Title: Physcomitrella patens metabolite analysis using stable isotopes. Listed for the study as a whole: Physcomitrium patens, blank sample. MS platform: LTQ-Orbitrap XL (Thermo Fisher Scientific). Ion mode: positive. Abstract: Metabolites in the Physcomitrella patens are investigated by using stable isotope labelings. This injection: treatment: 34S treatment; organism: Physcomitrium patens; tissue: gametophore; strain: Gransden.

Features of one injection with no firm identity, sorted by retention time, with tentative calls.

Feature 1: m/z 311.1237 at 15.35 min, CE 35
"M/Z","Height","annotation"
"136.103","90",""
"165.077","212","C6H13O5+ (loss of C8H6N2O)"
"182.083","999",""
"183.186","66",""
"293.062","34",""
"294.116","81",""
Annotation: Likely Glutamyltyrosine, NC(CCC(=O)NC(Cc1ccc(O)cc1)C(=O)O)C(=O)O or a close isomer (C14H18N2O6, [M+H]+). This scan alone may not settle the call. Confidence 0.70.
Candidates for C14H18N2O6 [M+H]+, with the chance of each: Glutamyltyrosine, NC(CCC(=O)NC(Cc1ccc(O)cc1)C(=O)O)C(=O)O: 0.28 | alpha-Glutamyl-Tyrosine, NC(CCC(=O)O)C(=O)NC(Cc1ccc(O)cc1)C(=O)O: 0.05 | none of these: 0.67

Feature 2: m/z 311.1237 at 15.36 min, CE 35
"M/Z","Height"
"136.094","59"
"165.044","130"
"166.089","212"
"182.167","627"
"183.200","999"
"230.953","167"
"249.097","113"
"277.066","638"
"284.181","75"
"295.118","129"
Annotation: Tentative composition C14H19N2O6+. This scan alone may not settle the call. Much of the strong signal is not assigned to this ion.

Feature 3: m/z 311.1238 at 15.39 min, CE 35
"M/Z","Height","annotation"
"136.091","93",""
"165.053","218",""
"182.106","999",""
"183.114","95","C9H15N2O2+ (loss of C5H4O4)"
"277.009","54",""
"293.145","54",""
"294.107","90",""
Annotation: Likely Glutamyltyrosine, NC(CCC(=O)NC(Cc1ccc(O)cc1)C(=O)O)C(=O)O or a close isomer (C14H18N2O6, [M+H]+). This scan alone may not settle the call. Confidence 0.70.
Candidates for C14H18N2O6 [M+H]+, with the chance of each: Glutamyltyrosine, NC(CCC(=O)NC(Cc1ccc(O)cc1)C(=O)O)C(=O)O: 0.28 | alpha-Glutamyl-Tyrosine, NC(CCC(=O)O)C(=O)NC(Cc1ccc(O)cc1)C(=O)O: 0.05 | none of these: 0.67

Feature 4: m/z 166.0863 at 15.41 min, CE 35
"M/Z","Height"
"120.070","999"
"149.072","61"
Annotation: Ion formula C9H12NO2+; adduct and structure open. This scan alone may not settle the call. Much of the strong signal is not assigned to this ion.

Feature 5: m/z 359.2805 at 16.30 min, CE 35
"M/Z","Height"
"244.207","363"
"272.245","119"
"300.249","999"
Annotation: Tentative composition C21H35N4O+. This scan alone may not settle the call. Much of the strong signal is not assigned to this ion.

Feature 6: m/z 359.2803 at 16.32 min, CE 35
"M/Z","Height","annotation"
"244.238","425","C13H30N3O+ (loss of C8H5N)"
"245.185","68",""
"272.235","135","C19H30N+ (loss of C2H5N3O)"
"273.336","30",""
"300.231","999","C20H30NO+ (loss of CH5N3)"
"301.330","208",""
Annotation: Tentative composition C21H35N4O+. This scan alone may not settle the call. Confidence 0.70.
Candidates for C21H34N4O [M+H]+, with the chance of each: CC(=NN)C1(O)CCC2C3CCC4=CC(=NN)CCC4(C)C3CCC21C: 0.30 | none of these: 0.70

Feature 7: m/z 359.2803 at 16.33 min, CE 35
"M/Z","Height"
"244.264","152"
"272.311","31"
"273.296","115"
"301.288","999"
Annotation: Tentative composition C21H35N4O+. This scan alone may not settle the call. Much of the strong signal is not assigned to this ion.

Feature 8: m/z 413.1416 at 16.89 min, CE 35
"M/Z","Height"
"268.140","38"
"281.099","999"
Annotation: Reads as siloxane background ion. This scan alone may not settle the call. Confidence 0.93.

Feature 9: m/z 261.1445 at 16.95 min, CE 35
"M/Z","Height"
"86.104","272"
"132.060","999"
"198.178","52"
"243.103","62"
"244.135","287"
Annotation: Ion formula C11H21N2O5+; adduct and structure open. This scan alone may not settle the call. Much of the strong signal is not assigned to this ion.

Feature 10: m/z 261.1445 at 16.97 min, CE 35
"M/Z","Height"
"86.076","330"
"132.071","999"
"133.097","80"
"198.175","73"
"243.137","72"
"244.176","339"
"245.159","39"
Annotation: Ion formula C11H21N2O5+; adduct and structure open. This scan alone may not settle the call. Much of the strong signal is not assigned to this ion.

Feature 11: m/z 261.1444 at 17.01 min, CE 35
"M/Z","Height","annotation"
"86.100","313",""
"132.094","999",""
"133.168","62",""
"198.132","65",""
"243.133","57","C11H19N2O4+ (loss of H2O)"
"244.188","286",""
"245.172","33",""
Annotation: C11H21N2O5+; most likely C11H20N2O5 as [M+H]+. No structure assigned. Likely class: Carboxylic acids and derivatives. This scan alone may not settle the call. Confidence 0.89.
Candidates for C11H20N2O5 [M+H]+, with the chance of each: gamma-Glutamylleucine, CC(C)CC(NC(=O)CCC(N)C(=O)O)C(=O)O: 0.10 | none of these: 0.90

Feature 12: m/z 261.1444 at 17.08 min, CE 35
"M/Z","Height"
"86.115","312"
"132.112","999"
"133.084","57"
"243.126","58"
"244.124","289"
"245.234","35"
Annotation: Ion formula C11H21N2O5+; adduct and structure open. This scan alone may not settle the call.

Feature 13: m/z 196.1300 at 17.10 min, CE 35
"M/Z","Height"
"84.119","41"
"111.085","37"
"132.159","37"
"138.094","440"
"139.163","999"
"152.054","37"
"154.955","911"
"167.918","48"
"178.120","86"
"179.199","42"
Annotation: Reads as multiply charged ion. This ion alone may not settle the call. Confidence 0.90. The spectrum may be mixed.

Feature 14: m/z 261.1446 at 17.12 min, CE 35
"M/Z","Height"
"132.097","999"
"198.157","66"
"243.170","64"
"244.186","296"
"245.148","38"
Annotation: Ion formula C11H21N2O5+; adduct and structure open. This scan alone may not settle the call. Much of the strong signal is not assigned to this ion.

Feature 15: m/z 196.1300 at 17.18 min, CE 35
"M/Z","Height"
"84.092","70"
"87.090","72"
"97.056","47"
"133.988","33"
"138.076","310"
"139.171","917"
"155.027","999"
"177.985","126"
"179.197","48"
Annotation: Reads as multiply charged ion. This ion alone may not settle the call. Confidence 0.90.
